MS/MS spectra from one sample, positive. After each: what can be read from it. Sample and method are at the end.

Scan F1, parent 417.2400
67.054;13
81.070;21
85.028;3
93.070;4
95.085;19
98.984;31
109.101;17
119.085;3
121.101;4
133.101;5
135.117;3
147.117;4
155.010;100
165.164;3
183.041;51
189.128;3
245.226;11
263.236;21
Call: Best ion formula, uncertain: C21H38O6P+. Estimated probability 0.64. Elutes at 371 s.
Annotated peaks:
67.054 = C5H7+
81.070 = C6H9+
95.085 = C7H11+
98.984 = H4O4P+
109.101 = C8H13+
133.101 = C10H13+
147.117 = C11H15+
155.010 = C3H8O5P+
183.041 = C5H12O5P+
245.226 = C18H29+
263.236 = C18H31O+
Candidates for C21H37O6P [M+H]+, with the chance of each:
CPA(18:2(9Z,12Z)/0:0), CCCCCC=CCC=CCCCCCCCC(=O)OCC1COP(=O)(O)O1, p=43%
none of these, p=57%

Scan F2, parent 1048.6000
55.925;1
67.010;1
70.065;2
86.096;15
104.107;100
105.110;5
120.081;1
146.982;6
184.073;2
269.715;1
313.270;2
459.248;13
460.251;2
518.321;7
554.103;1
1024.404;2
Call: Low-mass fragments fit 104.107 C5H14NO+, 86.096 C5H12N+. Formula: undetermined. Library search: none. Elutes at 373 s.

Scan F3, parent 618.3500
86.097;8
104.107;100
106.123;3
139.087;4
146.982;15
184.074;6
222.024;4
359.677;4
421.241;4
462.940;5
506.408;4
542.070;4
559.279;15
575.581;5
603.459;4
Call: Likely the lipid LPC 24:6 (C32H54NO7P, [M+Na]+). Estimated probability 0.79. Elutes at 387 s.
Annotated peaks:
86.097 = C5H12N+
104.107 = C5H14NO+
146.982 = C2H5NaO4P+
559.279 = C29H45NaO7P+

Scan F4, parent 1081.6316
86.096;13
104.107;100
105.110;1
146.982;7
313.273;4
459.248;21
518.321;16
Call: Low-mass fragments fit 104.107 C5H14NO+, 86.096 C5H12N+. Formula: undetermined. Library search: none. Elutes at 374 s.

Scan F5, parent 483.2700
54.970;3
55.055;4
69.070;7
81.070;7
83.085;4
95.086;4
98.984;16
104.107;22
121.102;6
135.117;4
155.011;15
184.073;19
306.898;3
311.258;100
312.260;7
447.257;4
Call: A weak lead: LPG 16:1, C22H43O9P, [M+H]+. Estimated probability 0.53. Elutes at 358 s.
Annotated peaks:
69.070 = C5H9+
81.070 = C6H9+
83.085 = C6H11+
95.086 = C7H11+
98.984 = H4O4P+
121.102 = C9H13+
135.117 = C10H15+
155.011 = C3H8O5P+
184.073 = C9H12O4+•
311.258 = C19H35O3+

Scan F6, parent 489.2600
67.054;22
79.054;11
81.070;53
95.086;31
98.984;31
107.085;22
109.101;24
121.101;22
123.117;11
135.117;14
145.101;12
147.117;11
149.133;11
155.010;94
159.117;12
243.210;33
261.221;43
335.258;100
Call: Best ion formula, uncertain: C24H42O8P+. Class: Glycerophospholipids. Estimated probability 0.79. Elutes at 350 s.
Annotated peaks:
67.054 = C5H7+
79.054 = C6H7+
81.070 = C6H9+
95.086 = C7H11+
98.984 = H4O4P+
107.085 = C8H11+
109.101 = C8H13+
121.101 = C9H13+
123.117 = C9H15+
135.117 = C10H15+
145.101 = C11H13+
147.117 = C11H15+
149.133 = C11H17+
155.010 = C3H8O5P+
159.117 = C12H15+
243.210 = C18H27+
261.221 = C18H29O+
335.258 = C21H35O3+

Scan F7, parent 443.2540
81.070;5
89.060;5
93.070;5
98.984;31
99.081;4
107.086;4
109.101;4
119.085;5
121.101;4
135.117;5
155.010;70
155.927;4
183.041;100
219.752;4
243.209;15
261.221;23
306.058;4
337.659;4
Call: Low-mass fragments fit 119.085 C9H11+, 93.070 C7H9+. Ranked ion formulas (unconfirmed): C23H40O6P+ 0.30. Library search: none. Elutes at 392 s.

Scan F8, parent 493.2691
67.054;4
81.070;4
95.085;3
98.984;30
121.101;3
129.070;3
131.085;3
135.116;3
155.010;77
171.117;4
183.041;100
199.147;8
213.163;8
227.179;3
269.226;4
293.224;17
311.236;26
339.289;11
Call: Best ion formula, uncertain: C27H42O6P+. Another ion of the same compound would help confirm this. Estimated probability 0.55. Elutes at 404 s.
Annotated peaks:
67.054 = C5H7+
98.984 = H4O4P+
155.010 = C3H8O5P+
171.117 = C13H15+
183.041 = C5H12O5P+
199.147 = C15H19+
213.163 = C16H21+
269.226 = C20H29+
293.224 = C15H34O3P+
311.236 = C22H31O+
339.289 = C21H39O3+

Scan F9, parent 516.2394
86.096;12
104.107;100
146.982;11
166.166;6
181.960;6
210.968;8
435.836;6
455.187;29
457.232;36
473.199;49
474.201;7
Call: Low-mass fragments fit 104.107 C5H14NO+, 86.096 C5H12N+. Formula: undetermined. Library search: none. Elutes at 359 s.

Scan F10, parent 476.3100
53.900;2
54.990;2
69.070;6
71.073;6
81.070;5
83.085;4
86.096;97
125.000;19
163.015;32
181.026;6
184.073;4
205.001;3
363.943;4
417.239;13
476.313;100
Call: A weak lead: LPC O-14:0, C22H48NO6P, [M+Na]+. Another ion of the same compound would help confirm this. Estimated probability 0.56. Elutes at 350 s.
Annotated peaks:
69.070 = C5H9+
81.070 = C6H9+
83.085 = C6H11+
86.096 = C5H12N+
417.239 = C19H39NaO6P+
476.313 = C22H48NNaO6P+ precursor

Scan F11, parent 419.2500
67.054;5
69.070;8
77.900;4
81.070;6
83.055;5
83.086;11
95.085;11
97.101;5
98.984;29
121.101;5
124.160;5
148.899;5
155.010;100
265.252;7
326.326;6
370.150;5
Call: Low-mass fragments fit 97.101 C7H13+, 95.085 C7H11+, 83.086 C6H11+, 81.070 C6H9+, 69.070 C5H9+. Formula: undetermined. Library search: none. Elutes at 380 s.

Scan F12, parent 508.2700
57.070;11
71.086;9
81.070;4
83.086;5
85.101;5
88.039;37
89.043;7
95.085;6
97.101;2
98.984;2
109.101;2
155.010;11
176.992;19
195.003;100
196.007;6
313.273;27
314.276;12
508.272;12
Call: Low-mass fragments fit 95.085 C7H11+, 88.039 C3H6NO2+, 71.086 C5H11+, 57.070 C4H9+. Formula: undetermined. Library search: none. Elutes at 379 s.

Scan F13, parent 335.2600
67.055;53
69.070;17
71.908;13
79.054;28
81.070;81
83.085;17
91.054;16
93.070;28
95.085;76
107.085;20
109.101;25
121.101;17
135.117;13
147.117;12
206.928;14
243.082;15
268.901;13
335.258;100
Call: Low-mass fragments fit 135.117 C10H15+, 121.101 C9H13+, 109.101 C8H13+, 107.085 C8H11+, 95.085 C7H11+, 93.070 C7H9+, 91.054 C7H7+, 83.085 C6H11+, 81.070 C6H9+, 79.054 C6H7+, 69.070 C5H9+, 67.055 C5H7+. Ranked ion formulas (unconfirmed): C18H39O3S+ 0.42. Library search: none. Elutes at 345 s.

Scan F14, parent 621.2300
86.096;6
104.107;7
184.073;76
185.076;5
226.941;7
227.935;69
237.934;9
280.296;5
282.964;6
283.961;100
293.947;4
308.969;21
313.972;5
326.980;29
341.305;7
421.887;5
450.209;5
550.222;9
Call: Low-mass fragments fit 104.107 C5H14NO+, 86.096 C5H12N+. Formula: undetermined. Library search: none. Elutes at 407 s.

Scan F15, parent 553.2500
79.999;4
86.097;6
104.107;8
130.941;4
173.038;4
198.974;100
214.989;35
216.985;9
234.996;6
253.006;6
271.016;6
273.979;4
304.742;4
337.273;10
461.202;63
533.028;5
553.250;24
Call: Best ion formula, uncertain: C26H43NaO9P+. Another ion of the same compound would help confirm this. Elutes at 371 s.

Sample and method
Organism or sample type: Mus musculus
Instrument: Q Exactive
Preparation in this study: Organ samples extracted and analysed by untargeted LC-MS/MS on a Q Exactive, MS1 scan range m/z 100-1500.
Sample metadata: material: lung; sex: female
Data set: ABX 3D Mouse Plates 22-28
Keywords: 3DMouse
